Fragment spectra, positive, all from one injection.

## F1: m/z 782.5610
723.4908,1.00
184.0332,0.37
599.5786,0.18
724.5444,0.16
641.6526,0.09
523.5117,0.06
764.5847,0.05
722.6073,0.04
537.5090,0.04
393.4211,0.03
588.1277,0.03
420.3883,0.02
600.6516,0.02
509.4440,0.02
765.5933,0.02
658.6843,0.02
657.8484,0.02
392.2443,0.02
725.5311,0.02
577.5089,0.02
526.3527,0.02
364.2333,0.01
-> Tentatively the lipid PC O-34:2;O (C42H82NO8P, [M+Na]+). Estimated probability 0.57. Eluted at 5388 s.
Peak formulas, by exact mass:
  723.4908 C39H73NaO8P+ (C3H9N lost)

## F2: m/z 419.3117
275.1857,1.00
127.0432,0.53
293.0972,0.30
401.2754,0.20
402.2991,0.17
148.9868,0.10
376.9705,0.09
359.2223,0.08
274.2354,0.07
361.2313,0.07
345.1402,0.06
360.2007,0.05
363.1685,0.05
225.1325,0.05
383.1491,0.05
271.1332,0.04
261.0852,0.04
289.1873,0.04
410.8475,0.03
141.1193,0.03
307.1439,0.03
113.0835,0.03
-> Composition C26H43O4+; not identified further. A better scan would help confirm this. Much of the strong signal is not assigned to this ion. Eluted at 5401 s.

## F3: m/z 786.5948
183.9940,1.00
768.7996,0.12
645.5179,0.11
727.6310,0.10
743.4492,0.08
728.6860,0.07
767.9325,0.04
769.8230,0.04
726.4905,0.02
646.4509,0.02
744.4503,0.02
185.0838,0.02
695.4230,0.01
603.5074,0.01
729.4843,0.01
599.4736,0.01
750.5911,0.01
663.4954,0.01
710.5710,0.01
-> Best ion formula, uncertain: C44H85NO8P+. Likely class: Glycerophospholipids. Estimated probability 0.73. Eluted at 5402 s.
Peak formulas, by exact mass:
  645.5179 C37H74O6P+

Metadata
Sample origin: Mus musculus
Preparation in this study: Modified Folch chloroform-methanol-water extraction; lipid layer in methanol; nanoUPLC HSS T3 column, 90 min gradient; Velos Orbitrap, HCD and CID, positive mode.
Study design: Lipidomics of mouse lungs during normal postnatal development, comparing post-natal day 7, day 14 and adult animals. Lipid fractions from a modified Folch extraction were analysed by LC-MS/MS.
Sample metadata: strain: C57BL/6J; method: LC-MS/MS lipidomics, HSS T3 column, Velos Orbitrap, positive mode; material: lung
Data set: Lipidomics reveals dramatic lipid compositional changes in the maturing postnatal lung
